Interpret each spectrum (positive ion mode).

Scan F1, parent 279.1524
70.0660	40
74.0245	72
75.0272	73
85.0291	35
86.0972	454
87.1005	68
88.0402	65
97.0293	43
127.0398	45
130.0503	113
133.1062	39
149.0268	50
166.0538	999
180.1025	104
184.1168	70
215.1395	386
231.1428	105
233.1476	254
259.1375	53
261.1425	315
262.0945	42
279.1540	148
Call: Losses from the precursor: H2O to 261.1425, CH2O2 to 233.1476. Small ions: 86.0972 C5H12N+, 74.0245 C2H4NO2+. Formula: undetermined. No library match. RT 283 s.

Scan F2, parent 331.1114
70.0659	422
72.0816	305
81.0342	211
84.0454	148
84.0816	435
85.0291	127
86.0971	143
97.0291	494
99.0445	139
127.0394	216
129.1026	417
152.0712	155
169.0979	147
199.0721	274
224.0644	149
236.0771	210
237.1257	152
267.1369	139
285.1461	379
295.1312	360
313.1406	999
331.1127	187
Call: Small ions: 169.0979 C8H13N2O2+, 152.0712 C8H10NO2+, 129.1026 C6H13N2O+, 127.0394 C6H7O3+, 99.0445 C5H7O2+, 97.0291 C5H5O2+, 86.0971 C5H12N+, 85.0291 C4H5O2+, 84.0816 C5H10N+, 84.0454 C4H6NO+, 81.0342 C5H5O+, 72.0816 C4H10N+, 70.0659 C4H8N+. Formula: undetermined. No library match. RT 283 s.

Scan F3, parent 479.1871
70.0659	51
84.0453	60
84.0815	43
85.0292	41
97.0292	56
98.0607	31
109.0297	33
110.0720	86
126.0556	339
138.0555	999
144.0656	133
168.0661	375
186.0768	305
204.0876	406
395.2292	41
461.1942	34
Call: [M+H-H2O]+ of C19H32N2O13; probably (NAG)(NAM)-None, CC(=O)NC1C(OC2C(CO)OC(O)C(NC(C)=O)C2OC(C)C(=O)O)OC(CO)C(O)C1O or a near isomer. Likely class: Organooxygen compounds. RT 284 s.
Fragment ions: m/z 70.0659 C4H8N+; m/z 84.0453 C4H6NO+; m/z 84.0815 C5H10N+; m/z 85.0292 C4H5O2+; m/z 97.0292 C5H5O2+; m/z 126.0556 C6H8NO2+; m/z 138.0555 C7H8NO2+; m/z 144.0656 C6H10NO3+; m/z 168.0661 C8H10NO3+; m/z 186.0768 C8H12NO4+; m/z 204.0876 C8H14NO5+
Possible structures (probability): (NAG)(NAM)-None, CC(=O)NC1C(OC2C(CO)OC(O)C(NC(C)=O)C2OC(C)C(=O)O)OC(CO)C(O)C1O as [M+H-H2O]+ 0.24; (NAG)(anNAM)-None, CC(=O)NC1C(OC2C3COC(O3)C(NC(C)=O)C2OC(C)C(=O)O)OC(CO)C(O)C1O as [M+H]+ 0.07; beta-MurNAc-(1->4)-GlcpNAc, CC(=O)NC1C(O)OC(CO)C(OC2OC(CO)C(O)C(OC(C)C(=O)O)C2NC(C)=O)C1O as [M+H-H2O]+ 0.07; CC(=O)NC1C(OC(=O)C(C)OC2C(O)C(CO)OC(O)C2NC(C)=O)OC(CO)C(O)C1O as [M+H-H2O]+ 0.03; other 0.59

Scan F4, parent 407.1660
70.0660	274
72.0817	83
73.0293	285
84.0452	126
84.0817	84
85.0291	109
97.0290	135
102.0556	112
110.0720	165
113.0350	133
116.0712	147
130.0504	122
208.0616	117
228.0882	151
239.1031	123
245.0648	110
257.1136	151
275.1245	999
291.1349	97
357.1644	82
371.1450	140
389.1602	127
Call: Losses from the precursor: C5H8O4 to 275.1245. Tentative formulas, best first: C16H27N2O10+ 0.69. Top candidate: [M+H]+ of C16H26N2O10. Assuming C16H27N2O10+: fragments: 291.1349 C15H19N2O4+, 275.1245 C11H19N2O6+, 257.1136 C11H17N2O5+, 239.1031 C11H15N2O4+, 228.0882 C10H14NO5+, 208.0616 C10H10NO4+, 130.0504 C5H8NO3+, 116.0712 C5H10NO2+, 113.0350 C4H5N2O2+, 102.0556 C4H8NO2+, 97.0290 C5H5O2+, 85.0291 C4H5O2+, 84.0817 C5H10N+, 84.0452 C4H6NO+, 73.0293 C3H5O2+, 72.0817 C4H10N+, 70.0660 C4H8N+. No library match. RT 284 s.

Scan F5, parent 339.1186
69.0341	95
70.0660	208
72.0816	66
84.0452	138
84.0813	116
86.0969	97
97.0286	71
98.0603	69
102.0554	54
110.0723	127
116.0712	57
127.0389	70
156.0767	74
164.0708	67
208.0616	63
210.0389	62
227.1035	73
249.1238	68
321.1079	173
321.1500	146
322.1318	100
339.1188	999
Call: Ion formula probably C15H19N2O7+. This ion alone may not settle the call. RT 284 s.
Fragment ions: m/z 69.0341 C4H5O+; m/z 70.0660 C4H8N+; m/z 72.0816 C4H10N+; m/z 84.0452 C4H6NO+; m/z 84.0813 C5H10N+; m/z 86.0969 C5H12N+; m/z 97.0286 C5H5O2+; m/z 98.0603 C5H8NO+; m/z 102.0554 C4H8NO2+; m/z 116.0712 C5H10NO2+; m/z 127.0389 C6H7O3+; m/z 164.0708 C9H10NO2+; m/z 208.0616 C10H10NO4+; m/z 227.1035 C10H15N2O4+; m/z 249.1238 C13H17N2O3+ (loss of C2H2O4); m/z 339.1188 C15H19N2O7+ (precursor)

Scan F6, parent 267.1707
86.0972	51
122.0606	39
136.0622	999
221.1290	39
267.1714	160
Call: Small ions: 86.0972 C5H12N+. Formula: undetermined. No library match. RT 285 s.

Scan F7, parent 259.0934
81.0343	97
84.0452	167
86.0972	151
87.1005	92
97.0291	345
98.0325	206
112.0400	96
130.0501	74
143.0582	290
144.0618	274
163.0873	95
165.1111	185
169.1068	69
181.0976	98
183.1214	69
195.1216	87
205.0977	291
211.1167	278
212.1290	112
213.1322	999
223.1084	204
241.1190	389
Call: Small ions: 130.0501 C5H8NO3+, 112.0400 C5H6NO2+, 97.0291 C5H5O2+, 86.0972 C5H12N+, 84.0452 C4H6NO+, 81.0343 C5H5O+. Formula: undetermined. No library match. RT 285 s.

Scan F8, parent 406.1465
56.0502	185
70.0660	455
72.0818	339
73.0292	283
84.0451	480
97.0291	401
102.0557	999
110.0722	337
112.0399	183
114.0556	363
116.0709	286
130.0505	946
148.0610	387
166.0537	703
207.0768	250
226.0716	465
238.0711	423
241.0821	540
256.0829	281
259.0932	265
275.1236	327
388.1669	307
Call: Small ions: 130.0505 C5H8NO3+, 116.0709 C5H10NO2+, 114.0556 C5H8NO2+, 112.0399 C5H6NO2+, 110.0722 C5H8N3+, 102.0557 C4H8NO2+, 97.0291 C5H5O2+, 84.0451 C4H6NO+, 73.0292 C3H5O2+, 72.0818 C4H10N+, 70.0660 C4H8N+, 56.0502 C3H6N+. Tentative formulas, best first: C16H20N7O6+ 0.15. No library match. RT 285 s.

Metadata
Source given for the study: cereal vinegar sediment (food)
Mass spectrometer: Q Exactive HF-X
Sample metadata: material: cereal vinegar sediment; method: positive mode, HSS T3, Q Exactive HF-X; extract: 80% methanol
Study: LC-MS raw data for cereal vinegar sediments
